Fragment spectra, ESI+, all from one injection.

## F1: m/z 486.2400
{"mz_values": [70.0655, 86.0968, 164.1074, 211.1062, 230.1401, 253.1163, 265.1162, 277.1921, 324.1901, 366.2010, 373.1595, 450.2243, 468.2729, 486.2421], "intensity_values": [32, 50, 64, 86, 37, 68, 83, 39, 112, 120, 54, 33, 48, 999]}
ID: By mass alone: 164.1074 C10H14NO+, 86.0968 C5H12N+, 70.0655 C4H8N+. Retention 3.0 min.

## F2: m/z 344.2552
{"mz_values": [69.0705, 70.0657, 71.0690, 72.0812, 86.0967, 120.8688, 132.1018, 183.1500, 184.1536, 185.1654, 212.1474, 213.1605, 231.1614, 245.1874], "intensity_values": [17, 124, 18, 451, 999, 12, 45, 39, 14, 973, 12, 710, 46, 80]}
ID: [M+H]+ of C17H33N3O4; a weak lead is Val-Leu-Ile, CCC(C)C(NC(=O)C(CC(C)C)NC(=O)C(N)C(C)C)C(=O)O or something close to it. (p = 0.52). Retention 3.0 min.
Candidates for C17H33N3O4 [M+H]+, with the chance of each: Val-Ile-Ile, CCC(C)C(NC(=O)C(NC(=O)C(N)C(C)C)C(C)CC)C(=O)O (0.06); Val-Ile-Leu, CCC(C)C(NC(=O)C(N)C(C)C)C(=O)NC(CC(C)C)C(=O)O (0.04); Val-Leu-Ile, CCC(C)C(NC(=O)C(CC(C)C)NC(=O)C(N)C(C)C)C(=O)O (0.03); something else (0.87)
Fragment ions: m/z 70.0657 C4H8N+; m/z 72.0812 C4H10N+; m/z 86.0967 C5H12N+; m/z 132.1018 C6H14NO2+; m/z 185.1654 C10H21N2O+; m/z 213.1605 C11H21N2O2+; m/z 245.1874 C12H25N2O3+ (C5H9NO lost)

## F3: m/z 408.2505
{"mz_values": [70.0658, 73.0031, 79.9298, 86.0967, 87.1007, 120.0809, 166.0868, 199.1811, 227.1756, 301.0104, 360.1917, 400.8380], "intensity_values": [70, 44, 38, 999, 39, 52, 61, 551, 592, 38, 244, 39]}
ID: [M+H]+ of C21H33N3O5; a weak lead is Ile-Ile-Tyr, CCC(C)C(N)C(=O)NC(C(=O)NC(Cc1ccc(O)cc1)C(=O)O)C(C)CC or something close to it. Likely class: Polypeptides. (p = 0.52). Retention 3.0 min.
Candidates for C21H33N3O5 [M+H]+, with the chance of each: Ile-Ile-Tyr, CCC(C)C(N)C(=O)NC(C(=O)NC(Cc1ccc(O)cc1)C(=O)O)C(C)CC (0.13); Ile-Leu-Tyr, CCC(C)C(N)C(=O)NC(CC(C)C)C(=O)NC(Cc1ccc(O)cc1)C(=O)O (0.08); Leu-Leu-Tyr, CC(C)CC(N)C(=O)NC(CC(C)C)C(=O)NC(Cc1ccc(O)cc1)C(=O)O (0.06); Leu-Ile-Tyr, CCC(C)C(NC(=O)C(N)CC(C)C)C(=O)NC(Cc1ccc(O)cc1)C(=O)O (0.06); something else (0.67)
Fragment ions: m/z 70.0658 C4H8N+; m/z 86.0967 C5H12N+; m/z 120.0809 C8H10N+; m/z 166.0868 C9H12NO2+; m/z 199.1811 C11H23N2O+; m/z 227.1756 C12H23N2O2+; m/z 360.1917 C19H26N3O4+ (C2H8O lost)

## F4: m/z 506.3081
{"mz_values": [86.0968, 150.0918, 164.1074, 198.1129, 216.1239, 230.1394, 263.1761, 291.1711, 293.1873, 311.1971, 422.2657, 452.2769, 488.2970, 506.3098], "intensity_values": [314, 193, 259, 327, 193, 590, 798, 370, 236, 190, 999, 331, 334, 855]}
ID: Tentative composition C23H44N3O9+. A better scan would help confirm this. (p = 0.79). Retention 3.1 min.
Fragment ions: m/z 86.0968 C5H12N+; m/z 150.0918 C9H12NO+; m/z 164.1074 C10H14NO+; m/z 198.1129 C10H16NO3+; m/z 216.1239 C10H18NO4+; m/z 230.1394 C11H20NO4+; m/z 263.1761 C15H23N2O2+; m/z 311.1971 C16H27N2O4+; m/z 422.2657 C22H36N3O5+ (CH8O4 lost); m/z 452.2769 C23H38N3O6+ (3 H2O lost); m/z 488.2970 C23H42N3O8+ (H2O lost); m/z 506.3098 precursor

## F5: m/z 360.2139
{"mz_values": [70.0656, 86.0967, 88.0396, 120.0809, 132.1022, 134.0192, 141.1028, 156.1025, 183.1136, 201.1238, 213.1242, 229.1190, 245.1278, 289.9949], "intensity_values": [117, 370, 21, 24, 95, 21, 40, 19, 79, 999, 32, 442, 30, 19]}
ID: [M+H]+ of C16H29N3O6; a weak lead is Asp-Ile-Ile, CCC(C)C(NC(=O)C(NC(=O)C(N)CC(=O)O)C(C)CC)C(=O)O or something close to it. (p = 0.51). Retention 3.1 min.
Fragment ions: m/z 70.0656 C4H8N+; m/z 86.0967 C5H12N+; m/z 132.1022 C6H14NO2+; m/z 141.1028 C7H13N2O+; m/z 183.1136 C9H15N2O2+; m/z 201.1238 C9H17N2O3+; m/z 229.1190 C10H17N2O4+

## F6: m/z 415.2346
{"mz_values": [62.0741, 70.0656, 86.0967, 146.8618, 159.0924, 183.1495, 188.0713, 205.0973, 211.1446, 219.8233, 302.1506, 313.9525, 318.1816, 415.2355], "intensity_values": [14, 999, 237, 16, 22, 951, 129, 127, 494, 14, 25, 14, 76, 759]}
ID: [M+H]+ of C22H30N4O4; a weak lead is CCC(C)C(NC(=O)C1CCCN1)C(=O)NC(Cc1c[nH]c2ccccc12)C(=O)O or something close to it. (p = 0.53). Retention 3.8 min.
Candidates for C22H30N4O4 [M+H]+, with the chance of each: CC(C)CC(NC(=O)C1CCCN1)C(=O)NC(Cc1c[nH]c2ccccc12)C(=O)O (0.23); CCC(C)C(NC(=O)C1CCCN1)C(=O)NC(Cc1c[nH]c2ccccc12)C(=O)O (0.10); something else (0.67)
Fragment ions: m/z 70.0656 C4H8N+; m/z 86.0967 C5H12N+; m/z 183.1495 C10H19N2O+; m/z 188.0713 C11H10NO2+; m/z 205.0973 C11H13N2O2+; m/z 211.1446 C11H19N2O2+; m/z 318.1816 C17H24N3O3+ (C5H7NO lost); m/z 415.2355 precursor

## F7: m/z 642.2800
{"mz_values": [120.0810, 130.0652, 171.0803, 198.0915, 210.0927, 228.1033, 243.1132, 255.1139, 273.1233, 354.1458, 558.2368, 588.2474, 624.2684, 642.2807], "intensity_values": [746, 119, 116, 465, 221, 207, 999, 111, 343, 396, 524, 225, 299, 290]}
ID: Mass differences fit H2O to 624.2684, 3 H2O to 588.2474. Ranked ion formulas (unconfirmed): C34H41N3NaO8+ 0.75. The first would be C34H41N3O8 as [M+Na]+. Under C34H41N3NaO8+: fragments: 624.2684 C34H39N3NaO7+, 354.1458 C19H20N3O4+, 273.1233 C15H17N2O3+, 255.1139 C15H15N2O2+, 243.1132 C14H15N2O2+, 228.1033 C14H14NO2+, 210.0927 C14H12NO+, 198.0915 C13H12NO+, 171.0803 C12H11O+, 130.0652 C9H8N+, 120.0810 C8H10N+. Retention 3.9 min.

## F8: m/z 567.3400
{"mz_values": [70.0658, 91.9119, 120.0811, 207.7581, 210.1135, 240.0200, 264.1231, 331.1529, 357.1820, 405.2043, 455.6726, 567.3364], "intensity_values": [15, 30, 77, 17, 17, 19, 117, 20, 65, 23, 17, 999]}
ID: By mass alone: 120.0811 C8H10N+, 70.0658 C4H8N+. Retention 4.1 min.

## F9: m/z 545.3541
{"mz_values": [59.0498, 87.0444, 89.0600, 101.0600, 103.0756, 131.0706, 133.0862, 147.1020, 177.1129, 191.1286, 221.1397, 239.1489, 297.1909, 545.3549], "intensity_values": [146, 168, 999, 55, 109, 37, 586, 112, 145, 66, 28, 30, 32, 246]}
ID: Likely formula C25H52O12 ([M+H]+, ion C25H53O12+). (p = 0.87). Retention 4.1 min.
Fragment ions: m/z 59.0498 C3H7O+; m/z 87.0444 C4H7O2+; m/z 89.0600 C4H9O2+; m/z 101.0600 C5H9O2+; m/z 103.0756 C5H11O2+; m/z 133.0862 C6H13O3+; m/z 147.1020 C7H15O3+; m/z 177.1129 C8H17O4+; m/z 191.1286 C9H19O4+; m/z 545.3549 precursor

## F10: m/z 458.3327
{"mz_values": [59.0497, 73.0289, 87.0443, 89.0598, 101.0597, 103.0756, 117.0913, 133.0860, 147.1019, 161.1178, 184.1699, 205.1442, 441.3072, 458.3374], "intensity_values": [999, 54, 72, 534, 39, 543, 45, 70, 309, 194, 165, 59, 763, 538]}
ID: Mass differences fit NH3 to 441.3072. By mass alone: 161.1178 C8H17O3+, 147.1019 C7H15O3+, 133.0860 C6H13O3+, 103.0756 C5H11O2+, 89.0598 C4H9O2+, 87.0443 C4H7O2+, 73.0289 C3H5O2+, 59.0497 C3H7O+. Retention 4.4 min.

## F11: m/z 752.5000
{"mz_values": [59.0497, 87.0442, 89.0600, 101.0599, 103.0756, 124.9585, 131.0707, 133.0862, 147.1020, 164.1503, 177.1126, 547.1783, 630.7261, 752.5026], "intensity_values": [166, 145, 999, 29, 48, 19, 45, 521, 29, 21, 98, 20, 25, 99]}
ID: Likely formula C34H70O16 ([M+NH4]+, ion C34H74NO16+). (p = 0.83). Retention 5.4 min.
Fragment ions: m/z 59.0497 C3H7O+; m/z 87.0442 C4H7O2+; m/z 89.0600 C4H9O2+; m/z 103.0756 C5H11O2+; m/z 131.0707 C6H11O3+; m/z 133.0862 C6H13O3+; m/z 177.1126 C8H17O4+; m/z 752.5026 precursor

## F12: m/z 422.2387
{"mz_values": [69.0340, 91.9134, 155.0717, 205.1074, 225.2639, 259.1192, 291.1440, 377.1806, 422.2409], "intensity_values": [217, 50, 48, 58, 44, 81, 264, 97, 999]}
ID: Mass differences fit C2H7N to 377.1806. By mass alone: 69.0340 C4H5O+. Ranked ion formulas (unconfirmed): C19H36NO9+ 0.50. Retention 5.8 min.

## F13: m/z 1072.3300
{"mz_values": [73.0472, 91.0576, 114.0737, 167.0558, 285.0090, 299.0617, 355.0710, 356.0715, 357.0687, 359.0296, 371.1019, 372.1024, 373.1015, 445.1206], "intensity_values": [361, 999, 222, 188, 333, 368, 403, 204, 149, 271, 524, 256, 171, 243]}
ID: Likely siloxane background ion. (p = 0.95). Retention 11.0 min.

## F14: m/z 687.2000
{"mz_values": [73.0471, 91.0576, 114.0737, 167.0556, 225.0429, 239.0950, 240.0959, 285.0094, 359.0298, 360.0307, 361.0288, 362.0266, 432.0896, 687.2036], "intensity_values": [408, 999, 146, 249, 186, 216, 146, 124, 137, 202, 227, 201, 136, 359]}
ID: Unknown. Retention 11.1 min.

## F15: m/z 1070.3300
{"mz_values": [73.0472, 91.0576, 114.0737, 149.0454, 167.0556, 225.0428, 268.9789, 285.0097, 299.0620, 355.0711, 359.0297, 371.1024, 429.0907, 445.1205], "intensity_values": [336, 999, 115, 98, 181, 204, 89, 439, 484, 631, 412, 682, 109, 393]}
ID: Likely siloxane background ion. (p = 0.95). Retention 11.1 min.

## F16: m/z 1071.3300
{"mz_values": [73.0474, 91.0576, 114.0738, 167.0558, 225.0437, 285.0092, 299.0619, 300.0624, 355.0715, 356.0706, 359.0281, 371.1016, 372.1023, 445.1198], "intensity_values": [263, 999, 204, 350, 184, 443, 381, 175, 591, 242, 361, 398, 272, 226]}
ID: Likely siloxane background ion. (p = 0.95). Retention 11.1 min.

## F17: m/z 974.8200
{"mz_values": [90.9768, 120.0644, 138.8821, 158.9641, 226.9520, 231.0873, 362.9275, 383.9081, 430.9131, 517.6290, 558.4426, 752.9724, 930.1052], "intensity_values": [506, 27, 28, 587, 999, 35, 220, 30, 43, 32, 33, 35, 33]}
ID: Reads as salt cluster ion (C14H10O24F6Na13+). (p = 0.88). Retention 11.7 min.

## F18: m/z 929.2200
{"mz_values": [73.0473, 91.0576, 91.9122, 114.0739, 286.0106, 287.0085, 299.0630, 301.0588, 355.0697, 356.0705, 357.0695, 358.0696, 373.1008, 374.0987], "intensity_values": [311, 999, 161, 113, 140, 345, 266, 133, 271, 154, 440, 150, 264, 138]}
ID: Unknown. Retention 12.0 min.

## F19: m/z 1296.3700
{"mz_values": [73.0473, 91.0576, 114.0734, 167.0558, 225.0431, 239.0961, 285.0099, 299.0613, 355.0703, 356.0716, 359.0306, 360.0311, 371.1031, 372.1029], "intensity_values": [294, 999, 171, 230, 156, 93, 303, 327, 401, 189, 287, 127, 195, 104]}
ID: Likely siloxane background ion. (p = 0.95). Retention 12.6 min.

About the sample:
The study covers: Phaeomoniella chlamydospora, Phaeoacremonium aleophilum, Eutypa lata
Instrument: Q Exactive
Material: fungal culture extract
Project: Fungal Siderophores
Keywords: Wine, Fungus, Siderophore
